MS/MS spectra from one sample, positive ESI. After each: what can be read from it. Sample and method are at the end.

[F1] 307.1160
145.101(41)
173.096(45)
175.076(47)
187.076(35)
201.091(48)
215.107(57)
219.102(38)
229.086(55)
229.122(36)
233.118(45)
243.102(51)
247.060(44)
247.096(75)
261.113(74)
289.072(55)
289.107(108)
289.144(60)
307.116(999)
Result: Tentative composition C14H20NaO6+. This ion alone may not settle the call. RT 258 s.

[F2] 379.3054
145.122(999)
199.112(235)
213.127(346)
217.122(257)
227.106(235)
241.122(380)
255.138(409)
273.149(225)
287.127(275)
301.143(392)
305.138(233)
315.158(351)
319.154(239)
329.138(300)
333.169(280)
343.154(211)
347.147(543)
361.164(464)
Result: Tentative composition C20H43O6+. This spectrum alone may not be enough to confirm it. RT 432 s.

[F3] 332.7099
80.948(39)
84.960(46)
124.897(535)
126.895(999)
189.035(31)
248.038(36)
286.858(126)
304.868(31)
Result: Reads as inorganic or metal-containing ion. RT 41 s.

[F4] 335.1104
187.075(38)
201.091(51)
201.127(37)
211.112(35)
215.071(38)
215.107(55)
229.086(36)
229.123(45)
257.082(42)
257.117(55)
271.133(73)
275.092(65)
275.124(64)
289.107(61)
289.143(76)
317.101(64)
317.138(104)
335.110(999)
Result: Probably not a sample metabolite as such: calcium adduct ion, CaC15H23N2O2S+. RT 317 s.

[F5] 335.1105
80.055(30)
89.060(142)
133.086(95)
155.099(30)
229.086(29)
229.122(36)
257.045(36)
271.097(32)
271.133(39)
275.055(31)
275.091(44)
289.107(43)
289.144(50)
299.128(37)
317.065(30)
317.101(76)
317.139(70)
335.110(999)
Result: Fragments with one fitting formula: 133.086 C6H13O3+, 89.060 C4H9O2+. RT 287 s.

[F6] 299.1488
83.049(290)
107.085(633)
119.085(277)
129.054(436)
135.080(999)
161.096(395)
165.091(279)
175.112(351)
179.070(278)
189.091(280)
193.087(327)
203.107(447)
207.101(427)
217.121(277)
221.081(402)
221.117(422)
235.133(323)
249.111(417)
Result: Peaks explained: 221.117 C13H17O3+, 207.101 C12H15O3+, 203.107 C13H15O2+, 135.080 C9H11O+, 129.054 C6H9O3+, 107.085 C8H11+. Ion C15H23O6+, likely [M+H]+ of C15H22O6; structure open. RT 305 s.

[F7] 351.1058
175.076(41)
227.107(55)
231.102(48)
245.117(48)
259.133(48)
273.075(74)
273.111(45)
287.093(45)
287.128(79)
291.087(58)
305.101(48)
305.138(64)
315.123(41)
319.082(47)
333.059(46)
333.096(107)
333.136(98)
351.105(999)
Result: Mass differences fit H2O to 333.096, CH2O2 to 305.101. RT 241 s.

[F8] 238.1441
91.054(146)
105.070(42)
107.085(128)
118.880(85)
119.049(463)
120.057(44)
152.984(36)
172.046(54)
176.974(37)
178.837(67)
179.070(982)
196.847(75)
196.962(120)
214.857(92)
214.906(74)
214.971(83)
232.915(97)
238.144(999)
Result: Formula candidates: C13H20NO3+ (45% of fragment height). Mass differences fit C3H9N to 179.070. Fragments with one fitting formula: 107.085 C8H11+, 91.054 C7H7+. RT 41 s.

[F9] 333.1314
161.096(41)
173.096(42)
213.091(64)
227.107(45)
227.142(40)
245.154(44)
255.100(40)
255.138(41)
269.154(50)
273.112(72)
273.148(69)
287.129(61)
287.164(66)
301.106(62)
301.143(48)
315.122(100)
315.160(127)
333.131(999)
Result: Mass differences fit H2O to 315.122, CH4O to 301.106, C2H4O2 to 273.112. RT 423 s.

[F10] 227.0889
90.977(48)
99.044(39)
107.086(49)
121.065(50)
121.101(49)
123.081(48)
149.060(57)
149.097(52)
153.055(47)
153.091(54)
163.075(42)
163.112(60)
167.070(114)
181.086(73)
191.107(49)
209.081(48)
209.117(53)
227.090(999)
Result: Tentative composition C9H16NaO5+. This spectrum alone may not be enough to confirm it. RT 270 s.

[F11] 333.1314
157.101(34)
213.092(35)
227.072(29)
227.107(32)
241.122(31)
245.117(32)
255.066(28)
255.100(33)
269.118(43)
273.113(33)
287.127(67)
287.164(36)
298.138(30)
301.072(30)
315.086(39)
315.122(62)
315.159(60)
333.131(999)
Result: Mass differences fit H2O to 315.122, CH2O2 to 287.127. Fragments with one fitting formula: 157.101 C12H13+. RT 330 s.

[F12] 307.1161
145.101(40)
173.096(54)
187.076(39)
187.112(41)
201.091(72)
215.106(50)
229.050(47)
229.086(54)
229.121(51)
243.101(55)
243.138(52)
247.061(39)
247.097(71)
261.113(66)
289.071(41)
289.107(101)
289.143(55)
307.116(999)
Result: Mass differences fit CH2O2 + H2O to 243.101. Fragments with one fitting formula: 145.101 C11H13+. RT 296 s.

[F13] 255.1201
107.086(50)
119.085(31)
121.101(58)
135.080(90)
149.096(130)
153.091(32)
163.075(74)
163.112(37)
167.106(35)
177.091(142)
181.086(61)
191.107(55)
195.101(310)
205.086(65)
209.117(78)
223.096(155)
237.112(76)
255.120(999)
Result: Fragment formulas: 195.101 C11H15O3+, 177.091 C11H13O2+. Tentative composition C11H20NaO5+. RT 341 s.

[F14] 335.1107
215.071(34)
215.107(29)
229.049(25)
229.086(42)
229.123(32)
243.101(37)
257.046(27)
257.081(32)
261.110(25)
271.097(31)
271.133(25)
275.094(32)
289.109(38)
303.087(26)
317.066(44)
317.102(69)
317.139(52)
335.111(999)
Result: Mass differences fit C2H2O3 to 261.110. RT 245 s.

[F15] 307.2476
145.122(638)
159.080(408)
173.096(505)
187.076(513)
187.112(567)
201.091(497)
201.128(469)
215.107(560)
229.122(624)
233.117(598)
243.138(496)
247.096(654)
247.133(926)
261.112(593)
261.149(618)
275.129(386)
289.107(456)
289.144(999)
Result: Tentative composition C16H35O5+. This spectrum alone may not be enough to confirm it. RT 365 s.

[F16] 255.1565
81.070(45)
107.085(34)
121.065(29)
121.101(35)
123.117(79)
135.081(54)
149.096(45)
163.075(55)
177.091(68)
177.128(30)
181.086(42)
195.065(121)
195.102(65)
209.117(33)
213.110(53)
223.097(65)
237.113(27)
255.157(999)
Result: Tentative composition C12H24NaO4+. This ion alone may not settle the call. RT 379 s.

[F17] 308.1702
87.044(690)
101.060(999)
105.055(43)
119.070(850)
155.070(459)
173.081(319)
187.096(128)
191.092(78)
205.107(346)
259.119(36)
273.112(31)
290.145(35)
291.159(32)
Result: [M+NH4]+ of C13H22O7; best candidate, uncertain: COC(=O)CC(C)OC(=O)CC(C)OC(=O)CC(C)O. Class: Carboxylic acids and derivatives. RT 375 s.
Ranked candidates for C13H22O7 [M+NH4]+: COC(=O)CC(C)OC(=O)CC(C)OC(=O)CC(C)O: 51%; other: 49%

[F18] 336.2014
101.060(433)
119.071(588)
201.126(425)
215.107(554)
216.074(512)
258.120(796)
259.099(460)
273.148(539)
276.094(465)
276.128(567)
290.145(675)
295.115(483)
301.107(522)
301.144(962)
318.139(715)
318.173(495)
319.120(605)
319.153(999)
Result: Tentative composition C15H30NO7+. This ion alone may not settle the call. RT 375 s.

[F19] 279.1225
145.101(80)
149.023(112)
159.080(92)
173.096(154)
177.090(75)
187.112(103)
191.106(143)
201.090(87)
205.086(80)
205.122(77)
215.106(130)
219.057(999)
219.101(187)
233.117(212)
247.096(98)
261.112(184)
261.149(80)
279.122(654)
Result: The ion is C15H19O5+. RT 319 s.

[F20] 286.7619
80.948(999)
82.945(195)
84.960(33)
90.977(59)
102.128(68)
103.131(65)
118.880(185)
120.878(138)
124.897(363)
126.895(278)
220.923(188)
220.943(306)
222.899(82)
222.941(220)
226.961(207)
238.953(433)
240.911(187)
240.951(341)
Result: Reads as inorganic or metal-containing ion. RT 40 s.

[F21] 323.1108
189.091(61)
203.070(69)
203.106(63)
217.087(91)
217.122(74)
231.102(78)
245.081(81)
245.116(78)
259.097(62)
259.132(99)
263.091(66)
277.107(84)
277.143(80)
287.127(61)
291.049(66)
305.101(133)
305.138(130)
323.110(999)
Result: Tentative composition C14H20NaO7+. This ion alone may not settle the call. RT 292 s.

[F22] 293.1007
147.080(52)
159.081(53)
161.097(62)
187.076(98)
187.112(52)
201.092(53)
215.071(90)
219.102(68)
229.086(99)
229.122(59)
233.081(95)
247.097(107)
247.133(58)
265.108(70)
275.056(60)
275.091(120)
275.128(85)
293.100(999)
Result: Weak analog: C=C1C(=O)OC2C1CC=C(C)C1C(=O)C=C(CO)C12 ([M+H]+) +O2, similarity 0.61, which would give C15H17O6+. Mass differences fit H2O to 275.091, CH2O2 to 247.097, CH2O2 + H2O to 229.086. Fragments with one fitting formula: 147.080 C10H11O+. RT 235 s.

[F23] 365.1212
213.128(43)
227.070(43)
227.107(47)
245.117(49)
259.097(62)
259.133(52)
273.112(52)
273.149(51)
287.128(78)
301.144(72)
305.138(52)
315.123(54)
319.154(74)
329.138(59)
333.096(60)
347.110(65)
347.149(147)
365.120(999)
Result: Tentative composition C16H22NaO8+. This ion alone may not settle the call. RT 341 s.

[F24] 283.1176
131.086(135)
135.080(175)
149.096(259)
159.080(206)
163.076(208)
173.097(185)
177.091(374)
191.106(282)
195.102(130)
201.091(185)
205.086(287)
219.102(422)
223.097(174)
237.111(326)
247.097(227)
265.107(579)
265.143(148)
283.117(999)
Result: Assigned ions: 265.107 C14H17O5+, 237.111 C13H17O4+, 219.102 C13H15O3+, 177.091 C11H13O2+. [M+H]+ of C14H18O6; a weak lead is CC1CCC2C(=O)C(=O)OC3OC4(C)CCC1C32OO4 or something close to it. RT 238 s.
Ranked candidates for C14H18O6 [M+H]+: CC1CCC2C(=O)C(=O)OC3OC4(C)CCC1C32OO4: 21%; other: 79%

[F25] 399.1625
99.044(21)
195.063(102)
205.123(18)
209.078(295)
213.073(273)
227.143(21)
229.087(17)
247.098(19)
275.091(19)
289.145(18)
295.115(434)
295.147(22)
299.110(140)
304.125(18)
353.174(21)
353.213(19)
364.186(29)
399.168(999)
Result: Formula candidates: C17H28NaO9+ (66% of fragment height). RT 451 s.

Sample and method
Source given for the study: environmental samples
Instrument: Q Exactive
Run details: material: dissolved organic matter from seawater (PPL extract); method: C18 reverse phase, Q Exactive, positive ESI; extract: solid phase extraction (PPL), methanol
Project: Lab ETNP 2017 and 2018
